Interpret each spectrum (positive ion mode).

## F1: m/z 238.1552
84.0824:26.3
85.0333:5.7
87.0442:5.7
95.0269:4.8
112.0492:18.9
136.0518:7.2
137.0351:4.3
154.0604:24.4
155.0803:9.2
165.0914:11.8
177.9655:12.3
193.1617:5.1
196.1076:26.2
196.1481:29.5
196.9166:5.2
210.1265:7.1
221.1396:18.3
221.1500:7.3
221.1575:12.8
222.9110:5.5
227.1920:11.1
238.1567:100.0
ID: Tentative composition C12H20N3O2+. A better scan would help confirm this. Retention 185 s.

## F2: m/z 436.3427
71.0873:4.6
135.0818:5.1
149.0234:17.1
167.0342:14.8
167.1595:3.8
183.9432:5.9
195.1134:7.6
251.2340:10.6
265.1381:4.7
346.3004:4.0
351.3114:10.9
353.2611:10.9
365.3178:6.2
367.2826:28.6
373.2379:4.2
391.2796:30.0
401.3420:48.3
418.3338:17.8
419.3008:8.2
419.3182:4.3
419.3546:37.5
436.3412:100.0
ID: Main product ions: 419.3182 C26H43O4+, 418.3338 C26H44NO3+, 367.2826 C22H39O4+, 167.0342 C8H7O4+, 149.0234 C8H5O3+. Tentative composition C26H46NO4+. Retention 187 s.

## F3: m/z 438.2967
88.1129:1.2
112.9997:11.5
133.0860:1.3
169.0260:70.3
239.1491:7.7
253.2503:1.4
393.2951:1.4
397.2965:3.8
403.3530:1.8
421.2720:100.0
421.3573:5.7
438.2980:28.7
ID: Ranked ion formulas (unconfirmed): C21H45NO6P+ (82% of fragment height); C26H41NNaO3+ (82% of fragment height). Assuming C21H45NO6P+: fragment formulas: 421.2720 C21H42O6P+, 169.0260 C4H10O5P+. Precursor loses NH3 to 421.2720. Retention 197 s.

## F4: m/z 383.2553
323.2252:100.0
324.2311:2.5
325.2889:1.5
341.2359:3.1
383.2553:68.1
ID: Ion formula C20H40KO4+; adduct and structure open. Another ion of the same compound would help confirm this. Some main peaks are unassigned, so the spectrum may be mixed. Retention 188 s.

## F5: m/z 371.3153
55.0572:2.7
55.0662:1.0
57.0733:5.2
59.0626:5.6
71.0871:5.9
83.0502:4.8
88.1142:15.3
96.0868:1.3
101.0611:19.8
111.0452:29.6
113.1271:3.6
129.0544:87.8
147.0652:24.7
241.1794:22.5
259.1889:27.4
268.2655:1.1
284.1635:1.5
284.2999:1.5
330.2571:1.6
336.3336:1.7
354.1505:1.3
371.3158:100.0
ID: Ion formula C22H43O4+; adduct and structure open. A better scan would help confirm this. (p = 0.97). Retention 201 s.

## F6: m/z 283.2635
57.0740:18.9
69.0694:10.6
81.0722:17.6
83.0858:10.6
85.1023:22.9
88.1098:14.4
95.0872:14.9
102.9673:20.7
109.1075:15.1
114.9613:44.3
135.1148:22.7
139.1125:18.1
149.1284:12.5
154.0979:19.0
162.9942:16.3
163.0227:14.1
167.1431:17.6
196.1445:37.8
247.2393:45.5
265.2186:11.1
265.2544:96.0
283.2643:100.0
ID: Ion formula C18H35O2+; adduct and structure open. May be an in-source fragment. Retention 183 s.

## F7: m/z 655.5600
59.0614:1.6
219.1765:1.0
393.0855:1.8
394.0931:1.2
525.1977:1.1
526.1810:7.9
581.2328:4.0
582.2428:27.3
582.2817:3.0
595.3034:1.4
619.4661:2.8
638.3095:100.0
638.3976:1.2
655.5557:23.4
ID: Tentative composition C38H75N2O6+. Another ion of the same compound would help confirm this. Some main peaks are unassigned, so the spectrum may be mixed. Retention 187 s.

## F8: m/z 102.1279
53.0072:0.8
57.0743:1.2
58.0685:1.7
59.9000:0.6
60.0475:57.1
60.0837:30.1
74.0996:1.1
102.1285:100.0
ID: Tentative composition C6H16N+. Retention 201 s.

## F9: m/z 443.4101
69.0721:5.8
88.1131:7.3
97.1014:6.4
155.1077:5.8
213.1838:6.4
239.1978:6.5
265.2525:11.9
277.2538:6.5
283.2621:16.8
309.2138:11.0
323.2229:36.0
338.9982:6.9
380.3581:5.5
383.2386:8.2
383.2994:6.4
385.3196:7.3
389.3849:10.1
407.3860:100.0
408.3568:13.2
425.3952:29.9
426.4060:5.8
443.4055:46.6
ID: Tentative composition C27H55O4+. A better scan would help confirm this. Retention 179 s.

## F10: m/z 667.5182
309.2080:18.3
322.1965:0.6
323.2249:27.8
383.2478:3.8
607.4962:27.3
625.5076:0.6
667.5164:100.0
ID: Ranked ion formulas (unconfirmed): C36H77O6P2+ (100% of fragment height). Precursor loses C2H4O2 to 607.4962. Retention 190 s.

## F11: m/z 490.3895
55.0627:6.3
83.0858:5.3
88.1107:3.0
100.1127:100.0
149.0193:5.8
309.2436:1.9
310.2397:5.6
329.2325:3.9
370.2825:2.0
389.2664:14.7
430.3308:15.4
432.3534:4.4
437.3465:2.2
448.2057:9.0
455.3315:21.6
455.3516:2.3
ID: Ranked ion formulas (unconfirmed): C30H52NO4+ (46% of fragment height). The first would be C30H51NO4 as [M+H]+. By mass alone: 100.1127 C6H14N+, 83.0858 C6H11+. Retention 187 s.

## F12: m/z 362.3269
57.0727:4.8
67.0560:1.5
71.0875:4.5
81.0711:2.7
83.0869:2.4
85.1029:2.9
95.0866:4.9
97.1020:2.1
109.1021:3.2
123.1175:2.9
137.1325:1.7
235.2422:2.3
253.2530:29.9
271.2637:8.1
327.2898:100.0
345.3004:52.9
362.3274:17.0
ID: Likely the lipid MG 17:0 (C20H40O4, [M+NH4]+). (p = 0.83). Retention 186 s.

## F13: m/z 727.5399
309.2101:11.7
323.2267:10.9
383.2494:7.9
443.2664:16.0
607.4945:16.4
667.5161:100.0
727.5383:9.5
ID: Ranked ion formulas (unconfirmed): C40H76N2O7P+ (100% of fragment height). Retention 190 s.

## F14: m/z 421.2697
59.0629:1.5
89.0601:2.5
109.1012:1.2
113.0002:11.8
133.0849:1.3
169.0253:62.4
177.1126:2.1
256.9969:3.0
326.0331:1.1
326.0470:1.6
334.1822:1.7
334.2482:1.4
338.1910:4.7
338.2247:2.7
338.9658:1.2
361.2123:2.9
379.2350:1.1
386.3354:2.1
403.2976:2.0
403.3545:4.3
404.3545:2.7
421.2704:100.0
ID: Ranked ion formulas (unconfirmed): C23H37N2O5+ (47% of fragment height). Retention 196 s.

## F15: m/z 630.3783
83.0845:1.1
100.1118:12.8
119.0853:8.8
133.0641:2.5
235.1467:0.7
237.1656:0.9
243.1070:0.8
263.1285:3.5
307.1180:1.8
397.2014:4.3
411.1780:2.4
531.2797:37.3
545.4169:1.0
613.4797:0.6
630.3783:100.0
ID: By mass alone: 119.0853 C9H11+, 100.1118 C6H14N+. Retention 182 s.

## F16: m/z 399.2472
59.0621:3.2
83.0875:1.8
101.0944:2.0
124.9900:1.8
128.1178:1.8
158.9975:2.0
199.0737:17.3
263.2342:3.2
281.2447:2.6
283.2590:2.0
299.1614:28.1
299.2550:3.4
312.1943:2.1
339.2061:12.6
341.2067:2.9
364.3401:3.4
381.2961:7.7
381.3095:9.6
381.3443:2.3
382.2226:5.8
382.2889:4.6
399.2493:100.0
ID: Ranked ion formulas (unconfirmed): C19H32N6NaO2+ (61% of fragment height). The first would be C19H32N6O2 as [M+Na]+. Precursor loses NH3 to 382.2226. By mass alone: 128.1178 C6H14N3+. Retention 188 s.

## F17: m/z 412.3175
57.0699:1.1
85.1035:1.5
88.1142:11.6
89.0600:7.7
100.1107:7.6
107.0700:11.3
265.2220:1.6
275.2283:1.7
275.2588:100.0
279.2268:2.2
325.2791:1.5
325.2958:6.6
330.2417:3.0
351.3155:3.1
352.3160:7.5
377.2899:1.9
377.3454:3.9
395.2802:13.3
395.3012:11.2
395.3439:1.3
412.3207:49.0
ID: Ranked ion formulas (unconfirmed): C22H42N3O4+ (51% of fragment height). By mass alone: 107.0700 C4H11O3+, 89.0600 C4H9O2+. Retention 183 s.

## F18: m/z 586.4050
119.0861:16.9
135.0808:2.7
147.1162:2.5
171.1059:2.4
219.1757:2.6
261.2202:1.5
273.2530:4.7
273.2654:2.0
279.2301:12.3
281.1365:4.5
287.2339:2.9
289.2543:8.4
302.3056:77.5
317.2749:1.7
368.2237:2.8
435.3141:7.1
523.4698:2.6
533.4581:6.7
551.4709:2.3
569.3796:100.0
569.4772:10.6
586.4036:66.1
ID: Ranked ion formulas (unconfirmed): C30H56N3O8+ (77% of fragment height). The first would be C30H52N2O8 as [M+NH4]+. Assuming C30H56N3O8+: main product ions: 569.3796 C30H53N2O8+, 302.3056 C18H40NO2+. Precursor loses NH3 to 569.3796. Retention 189 s.

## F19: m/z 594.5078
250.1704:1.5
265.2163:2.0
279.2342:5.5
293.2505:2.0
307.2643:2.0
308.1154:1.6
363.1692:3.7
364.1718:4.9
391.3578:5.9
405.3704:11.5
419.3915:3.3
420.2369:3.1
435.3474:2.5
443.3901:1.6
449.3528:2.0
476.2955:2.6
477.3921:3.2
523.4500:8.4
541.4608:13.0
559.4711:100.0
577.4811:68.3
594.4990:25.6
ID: Likely formula C36H64O5 ([M+NH4]+, ion C36H68NO5+). (p = 0.86). Retention 189 s.

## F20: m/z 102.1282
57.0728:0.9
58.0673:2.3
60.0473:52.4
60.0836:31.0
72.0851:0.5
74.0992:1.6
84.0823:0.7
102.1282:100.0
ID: Tentative composition C6H16N+. Retention 180 s.

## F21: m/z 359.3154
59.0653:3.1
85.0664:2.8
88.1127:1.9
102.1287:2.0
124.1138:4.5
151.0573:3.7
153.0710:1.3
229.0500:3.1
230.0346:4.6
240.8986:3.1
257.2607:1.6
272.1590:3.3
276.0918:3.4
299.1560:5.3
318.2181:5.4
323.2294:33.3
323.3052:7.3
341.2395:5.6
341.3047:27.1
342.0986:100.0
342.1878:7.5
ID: Tentative composition C21H43O4+. Retention 186 s.

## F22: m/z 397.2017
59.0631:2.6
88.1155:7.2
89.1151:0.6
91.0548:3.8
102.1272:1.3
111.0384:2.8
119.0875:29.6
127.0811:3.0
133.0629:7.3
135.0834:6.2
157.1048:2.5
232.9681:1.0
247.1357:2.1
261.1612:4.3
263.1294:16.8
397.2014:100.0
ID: Tentative composition C24H29O5+. A better scan would help confirm this. Retention 181 s.

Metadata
Organism: Homo sapiens
Study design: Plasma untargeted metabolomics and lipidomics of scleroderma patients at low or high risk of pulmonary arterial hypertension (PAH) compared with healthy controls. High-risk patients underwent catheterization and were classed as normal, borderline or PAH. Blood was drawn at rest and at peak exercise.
Sample metadata: treatment: peak exercise; method: reversed-phase LC-MS, positive mode, QTOF; material: plasma; clinical group: healthy control
Data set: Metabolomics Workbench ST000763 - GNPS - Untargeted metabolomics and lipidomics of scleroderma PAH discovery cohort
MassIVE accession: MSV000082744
